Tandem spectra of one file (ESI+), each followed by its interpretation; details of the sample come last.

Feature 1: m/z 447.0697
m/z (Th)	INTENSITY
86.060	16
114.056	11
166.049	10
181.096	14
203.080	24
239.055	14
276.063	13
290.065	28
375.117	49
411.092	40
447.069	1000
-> Likely formula C16H22Cl2N2O7 ([M+Na]+, ion C16H22Cl2N2NaO7+). Another ion of the same compound would help confirm this. Elutes at 274 s.

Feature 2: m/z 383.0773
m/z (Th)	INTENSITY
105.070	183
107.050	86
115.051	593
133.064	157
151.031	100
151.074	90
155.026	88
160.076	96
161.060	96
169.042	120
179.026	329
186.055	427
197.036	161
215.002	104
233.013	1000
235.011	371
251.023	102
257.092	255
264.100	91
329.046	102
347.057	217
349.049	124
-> Reads as metal adduct ion. Elutes at 262 s.

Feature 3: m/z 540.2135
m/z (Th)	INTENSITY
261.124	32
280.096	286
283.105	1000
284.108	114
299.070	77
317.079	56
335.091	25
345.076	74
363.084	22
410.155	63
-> Ranked ion formulas (unconfirmed): C26H35N3NaO6S+ (100% of fragment height). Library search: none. Elutes at 119 s.

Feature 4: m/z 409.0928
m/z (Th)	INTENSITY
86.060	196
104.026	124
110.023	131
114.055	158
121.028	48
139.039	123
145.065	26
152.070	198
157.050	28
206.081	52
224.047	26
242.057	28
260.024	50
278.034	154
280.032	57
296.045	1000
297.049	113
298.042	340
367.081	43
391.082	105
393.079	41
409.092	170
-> Neutral losses: H2O to 391.082. Likely formula C16H22Cl2N2O6 ([M+H]+, ion C16H23Cl2N2O6+). Elutes at 312 s.
Structure candidates for C16H22Cl2N2O6 [M+H]+, most likely first: CC(=O)NC(C)C(=O)NC1C2CC(O)CC(O)=C2C(=O)OC1(C)C(Cl)Cl (in silico) (18%) | other (82%)

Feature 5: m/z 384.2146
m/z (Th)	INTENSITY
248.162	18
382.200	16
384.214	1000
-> Composition C21H31NNaO4+; not identified further. Another ion of the same compound would help confirm this. Elutes at 382 s.

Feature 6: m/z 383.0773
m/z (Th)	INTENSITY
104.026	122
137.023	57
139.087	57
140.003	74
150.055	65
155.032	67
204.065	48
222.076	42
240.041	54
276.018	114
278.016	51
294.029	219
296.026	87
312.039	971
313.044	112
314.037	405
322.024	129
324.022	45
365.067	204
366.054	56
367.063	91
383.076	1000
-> Neutral losses: H2O to 365.067. Likely Bactobolin, CC(N)C(=O)NC1C2C(=C(O)CC(O)C2O)C(=O)OC1(C)C(Cl)Cl (C14H20Cl2N2O6, [M+H]+). Class: Benzopyrans. Elutes at 158 s.
Structure candidates for C14H20Cl2N2O6 [M+H]+, most likely first: Bactobolin, CC(N)C(=O)NC1C2C(=C(O)CC(O)C2O)C(=O)OC1(C)C(Cl)Cl (71%) | CC(N)C(=O)NC1C2C(=O)C(=O)C(O)C(O)C2COC1(C)C(Cl)Cl (3%) | other (26%)

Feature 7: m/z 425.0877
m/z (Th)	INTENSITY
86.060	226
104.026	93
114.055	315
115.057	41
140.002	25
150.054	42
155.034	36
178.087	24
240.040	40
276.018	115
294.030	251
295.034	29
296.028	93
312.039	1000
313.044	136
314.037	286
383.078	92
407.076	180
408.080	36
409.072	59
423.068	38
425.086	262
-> Tentatively CC(=O)NC(C)C(=O)NC1C2C(=C(O)CC(O)C2O)C(=O)OC1(C)C(Cl)Cl (C16H22Cl2N2O7, [M+H]+). Elutes at 270 s.
Structure candidates for C16H22Cl2N2O7 [M+H]+, most likely first: CC(=O)NC(C)C(=O)NC1C2C(=C(O)CC(O)C2O)C(=O)OC1(C)C(Cl)Cl (57%) | other (43%)

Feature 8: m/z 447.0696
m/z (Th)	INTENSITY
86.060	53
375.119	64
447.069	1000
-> Tentative composition C16H22Cl2N2NaO7+. Another ion of the same compound would help confirm this. Elutes at 259 s.

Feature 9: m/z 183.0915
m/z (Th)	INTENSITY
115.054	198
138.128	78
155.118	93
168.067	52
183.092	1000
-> Tentatively Harman, Cc1nccc2c1[nH]c1ccccc12 or a related isomer (C12H10N2, [M+H]+). Elutes at 214 s.

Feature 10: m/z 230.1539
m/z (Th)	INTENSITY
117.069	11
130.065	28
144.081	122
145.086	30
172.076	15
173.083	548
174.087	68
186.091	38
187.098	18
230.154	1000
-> Tentatively 3-Methyl-2-pentyl-1H-quinolin-4-one, CCCCCc1[nH]c2ccccc2c(=O)c1C (C15H19NO, [M+H]+). Class: Quinolines and derivatives. Elutes at 466 s.
Structure candidates for C15H19NO [M+H]+, most likely first: 3-Methyl-2-pentyl-1H-quinolin-4-one, CCCCCc1[nH]c2ccccc2c(=O)c1C (61%) | 1-Methyl-2-pentyl-4(1H)-quinolinone, CCCCCc1cc(=O)c2ccccc2n1C (4%) | 2-methyl-3-pentyl-1H-quinolin-4-one, CCCCCc1c(C)[nH]c2ccccc2c1=O (4%) | other (31%)

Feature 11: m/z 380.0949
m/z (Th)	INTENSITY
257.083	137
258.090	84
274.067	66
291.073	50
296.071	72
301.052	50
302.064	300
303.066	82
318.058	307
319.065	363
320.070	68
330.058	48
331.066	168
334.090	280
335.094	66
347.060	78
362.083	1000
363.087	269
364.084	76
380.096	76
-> Neutral losses: H2O to 362.083, CH2O2 to 334.090. Likely formula C21H17NO4S ([M+H]+, ion C21H18NO4S+). Elutes at 494 s.

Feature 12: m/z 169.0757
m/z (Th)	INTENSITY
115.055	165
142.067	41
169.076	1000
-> Tentatively Norharman, c1ccc2c(c1)[nH]c1cnccc12 (C11H8N2, [M+H]+). Class: Indoles and derivatives. Elutes at 219 s.
Structure candidates for C11H8N2 [M+H]+, most likely first: Norharman, c1ccc2c(c1)[nH]c1cnccc12 (54%) | 5-Carboline, c1ccc2c(c1)[nH]c1ccncc12 (4%) | other (42%)

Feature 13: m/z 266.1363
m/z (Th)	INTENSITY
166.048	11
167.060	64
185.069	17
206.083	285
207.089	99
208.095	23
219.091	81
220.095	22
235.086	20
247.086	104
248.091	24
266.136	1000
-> Composition C12H21NNaO4+; not identified further. Another ion of the same compound would help confirm this. Elutes at 323 s.

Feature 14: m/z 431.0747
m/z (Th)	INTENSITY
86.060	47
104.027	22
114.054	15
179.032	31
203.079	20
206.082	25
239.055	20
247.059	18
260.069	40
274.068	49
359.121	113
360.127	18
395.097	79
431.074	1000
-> Neutral losses: HCl to 395.097. Likely formula C16H22Cl2N2O6 ([M+Na]+, ion C16H22Cl2N2NaO6+). Elutes at 312 s.

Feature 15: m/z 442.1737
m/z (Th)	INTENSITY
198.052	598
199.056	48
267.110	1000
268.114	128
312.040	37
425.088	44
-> Ranked ion formulas (unconfirmed): C19H29N3O7P+ (92% of fragment height). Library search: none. Elutes at 273 s.

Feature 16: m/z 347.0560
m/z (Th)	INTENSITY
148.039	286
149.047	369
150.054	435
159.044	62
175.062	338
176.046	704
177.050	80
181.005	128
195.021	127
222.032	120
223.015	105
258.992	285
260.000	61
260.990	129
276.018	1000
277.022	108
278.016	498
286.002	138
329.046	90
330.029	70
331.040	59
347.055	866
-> Likely formula C14H16Cl2N2O4 ([M+H]+, ion C14H17Cl2N2O4+). Elutes at 338 s.
Structure candidates for C14H16Cl2N2O4 [M+H]+, most likely first: CC(N)C(=O)NC1c2cccc(O)c2C(=O)OC1(C)C(Cl)Cl (23%) | other (77%)

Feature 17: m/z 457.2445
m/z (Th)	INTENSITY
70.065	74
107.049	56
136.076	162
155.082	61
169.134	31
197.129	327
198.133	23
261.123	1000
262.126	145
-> Tentatively Mabetailiamide, CC(C)C1NC(=O)C2CCCN2C(=O)C(Cc2ccc(O)cc2)NC(=O)C2CCCN2C1=O or a related isomer (C24H32N4O5, [M+H]+). Elutes at 113 s.
Structure candidates for C24H32N4O5 [M+H]+, most likely first: Mabetailiamide, CC(C)C1NC(=O)C2CCCN2C(=O)C(Cc2ccc(O)cc2)NC(=O)C2CCCN2C1=O (60%) | other (40%)

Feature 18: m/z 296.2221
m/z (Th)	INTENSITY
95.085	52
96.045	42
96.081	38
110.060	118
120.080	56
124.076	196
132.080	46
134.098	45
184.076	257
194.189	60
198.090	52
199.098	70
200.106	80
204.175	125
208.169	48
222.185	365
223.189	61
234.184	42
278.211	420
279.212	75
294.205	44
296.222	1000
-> Neutral losses: H2O to 278.211. Fragments with one fitting formula: 124.076 C7H10NO+, 120.080 C8H10N+, 110.060 C6H8NO+, 96.045 C5H6NO+, 95.085 C7H11+. Formula: undetermined. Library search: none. Elutes at 505 s.

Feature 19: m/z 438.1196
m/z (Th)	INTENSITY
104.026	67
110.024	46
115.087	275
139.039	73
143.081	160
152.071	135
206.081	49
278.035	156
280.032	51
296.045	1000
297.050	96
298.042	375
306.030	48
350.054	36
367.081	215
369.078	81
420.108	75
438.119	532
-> Tentatively Bactobolin D, CC(N)C(=O)NC(C)C(=O)NC1C2CC(O)CC(O)=C2C(=O)OC1(C)C(Cl)Cl or a related isomer (C17H25Cl2N3O6, [M+H]+). Class: Carboxylic acids and derivatives. Elutes at 257 s.
Structure candidates for C17H25Cl2N3O6 [M+H]+, most likely first: Bactobolin D, CC(N)C(=O)NC(C)C(=O)NC1C2CC(O)CC(O)=C2C(=O)OC1(C)C(Cl)Cl (63%) | other (37%)

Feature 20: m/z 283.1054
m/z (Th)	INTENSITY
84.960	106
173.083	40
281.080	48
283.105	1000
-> Tentative composition C14H16N2NaO3+. This scan alone may not settle the call. Elutes at 108 s.

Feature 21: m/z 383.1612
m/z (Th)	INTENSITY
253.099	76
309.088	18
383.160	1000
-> Tentative composition C16H28N2NaO5S+. Elutes at 368 s.
Structure candidates for C16H28N2O5S [M+Na]+, most likely first: CC(C)=CC(=O)SCCNC(=O)CCNC(=O)C(O)C(C)(C)CO (4%) | CC=CCC(=O)N(CCC(=O)NCCS)C(=O)C(O)C(C)(C)CO (4%) | CCC=CC(=O)SCCNC(=O)CCNC(=O)C(O)C(C)(C)CO (in silico) (3%) | other (89%)

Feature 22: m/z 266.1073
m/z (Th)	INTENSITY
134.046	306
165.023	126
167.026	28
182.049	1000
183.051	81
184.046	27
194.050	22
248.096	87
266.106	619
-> Likely CSc1nc(NCC=C(C)CO)c2[nH]cnc2n1 (C11H15N5OS, [M+H]+). Elutes at 294 s.
Structure candidates for C11H15N5OS [M+H]+, most likely first: CSc1nc(NCC=C(C)CO)c2[nH]cnc2n1 (73%) | other (27%)

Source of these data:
Sample origin: Burkholderia
MS platform: impact
Medium: LB
Time: 48 h
Extract: ethyl acetate
Strain: Burkholderia multivorans CF-1
Dataset: Burkholderia trimethoprim LB
Accession: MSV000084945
